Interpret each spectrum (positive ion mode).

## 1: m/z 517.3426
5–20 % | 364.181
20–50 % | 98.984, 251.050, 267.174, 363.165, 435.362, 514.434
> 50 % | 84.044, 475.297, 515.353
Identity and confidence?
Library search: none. Formula: undetermined. Losses from the precursor: C3H6 to 475.297. By mass alone: 84.044 C4H6NO+. Eluted at 530 s.

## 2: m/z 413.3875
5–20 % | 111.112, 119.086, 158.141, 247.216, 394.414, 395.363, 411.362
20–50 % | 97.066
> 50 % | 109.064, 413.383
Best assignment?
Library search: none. Formula: undetermined. By mass alone: 119.086 C9H11+. Eluted at 587 s.

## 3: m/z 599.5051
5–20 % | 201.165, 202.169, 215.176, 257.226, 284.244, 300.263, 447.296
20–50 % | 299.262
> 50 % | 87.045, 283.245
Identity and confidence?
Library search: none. Formula: undetermined. Eluted at 557 s.

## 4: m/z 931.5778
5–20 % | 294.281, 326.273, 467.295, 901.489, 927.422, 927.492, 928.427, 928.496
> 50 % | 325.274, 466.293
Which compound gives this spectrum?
A weak lead: LPE 17:1, C22H44NO7P, [2M+H]+. Another ion of the same compound would help confirm this. Eluted at 341 s.

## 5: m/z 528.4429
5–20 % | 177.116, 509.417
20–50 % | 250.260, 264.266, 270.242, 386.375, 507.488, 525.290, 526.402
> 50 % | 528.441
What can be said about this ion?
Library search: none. Formula: undetermined. Eluted at 574 s.

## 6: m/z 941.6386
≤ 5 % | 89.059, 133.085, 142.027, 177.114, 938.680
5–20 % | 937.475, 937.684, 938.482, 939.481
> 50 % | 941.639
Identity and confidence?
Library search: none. Formula: undetermined. By mass alone: 89.059 C4H9O2+. Eluted at 421 s.

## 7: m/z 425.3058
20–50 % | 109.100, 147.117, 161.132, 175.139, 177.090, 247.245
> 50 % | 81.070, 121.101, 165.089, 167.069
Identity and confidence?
Ion formula probably C28H41O3+. Eluted at 506 s.

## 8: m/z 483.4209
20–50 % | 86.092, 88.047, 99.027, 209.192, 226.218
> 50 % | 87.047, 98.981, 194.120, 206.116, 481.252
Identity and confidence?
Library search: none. Formula: undetermined. Eluted at 574 s.

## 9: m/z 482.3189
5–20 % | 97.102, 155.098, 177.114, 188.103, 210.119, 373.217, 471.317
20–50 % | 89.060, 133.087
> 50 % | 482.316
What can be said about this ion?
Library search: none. Formula: undetermined. By mass alone: 133.087 C6H13O3+, 89.060 C4H9O2+. Eluted at 421 s.

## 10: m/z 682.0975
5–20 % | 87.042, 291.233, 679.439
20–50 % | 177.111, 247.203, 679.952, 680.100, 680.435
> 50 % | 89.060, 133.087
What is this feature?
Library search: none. Formula: undetermined. By mass alone: 133.087 C6H13O3+, 89.060 C4H9O2+. Eluted at 363 s.

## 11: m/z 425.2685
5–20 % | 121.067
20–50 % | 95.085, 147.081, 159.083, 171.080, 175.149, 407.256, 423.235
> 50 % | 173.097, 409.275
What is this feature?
Ion formula probably C27H37O4+. Eluted at 327 s.

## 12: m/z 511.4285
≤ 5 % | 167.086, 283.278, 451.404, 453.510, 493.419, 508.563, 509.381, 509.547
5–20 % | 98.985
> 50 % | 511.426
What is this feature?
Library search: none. Formula: undetermined. Losses from the precursor: H2O to 493.419. Eluted at 523 s.

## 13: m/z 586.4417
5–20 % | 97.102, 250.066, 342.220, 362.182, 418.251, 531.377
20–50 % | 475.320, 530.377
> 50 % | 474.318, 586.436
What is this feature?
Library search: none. Formula: undetermined. By mass alone: 97.102 C7H13+. Eluted at 583 s.

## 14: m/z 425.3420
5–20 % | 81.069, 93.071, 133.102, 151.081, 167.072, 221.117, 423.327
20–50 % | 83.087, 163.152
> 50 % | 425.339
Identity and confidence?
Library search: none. Formula: undetermined. By mass alone: 93.071 C7H9+. Eluted at 506 s.

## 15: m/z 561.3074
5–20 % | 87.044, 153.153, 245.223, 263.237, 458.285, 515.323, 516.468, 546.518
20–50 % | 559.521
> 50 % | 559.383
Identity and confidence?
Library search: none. Formula: undetermined. By mass alone: 87.044 C4H7O2+. Eluted at 619 s.

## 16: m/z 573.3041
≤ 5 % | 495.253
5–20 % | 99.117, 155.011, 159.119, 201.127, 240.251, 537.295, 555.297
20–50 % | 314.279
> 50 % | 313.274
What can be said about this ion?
A weak lead: LPI 16:0, C25H49O12P, [M+H]+. Eluted at 313 s.

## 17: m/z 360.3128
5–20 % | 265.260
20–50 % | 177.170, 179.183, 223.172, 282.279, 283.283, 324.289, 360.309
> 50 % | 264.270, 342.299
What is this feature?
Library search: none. Formula: undetermined. Eluted at 356 s.

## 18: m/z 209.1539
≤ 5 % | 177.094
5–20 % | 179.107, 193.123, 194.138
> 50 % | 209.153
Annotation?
Ion C13H21O2+, likely [M+H]+ of C13H20O2; structure open. Eluted at 314 s.

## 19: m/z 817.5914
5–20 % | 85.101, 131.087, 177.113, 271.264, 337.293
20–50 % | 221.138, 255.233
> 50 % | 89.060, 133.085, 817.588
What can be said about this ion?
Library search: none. Formula: undetermined. By mass alone: 89.060 C4H9O2+, 85.101 C6H13+. Eluted at 405 s.

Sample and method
Organism: Homo sapiens
Instrument: maXis impact HD
Study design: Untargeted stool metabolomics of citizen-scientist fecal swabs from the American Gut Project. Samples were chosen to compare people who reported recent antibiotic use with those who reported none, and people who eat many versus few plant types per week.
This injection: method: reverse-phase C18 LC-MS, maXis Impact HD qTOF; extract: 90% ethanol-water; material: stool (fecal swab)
Dataset: American Gut Phase 1 - Metabolomics
MassIVE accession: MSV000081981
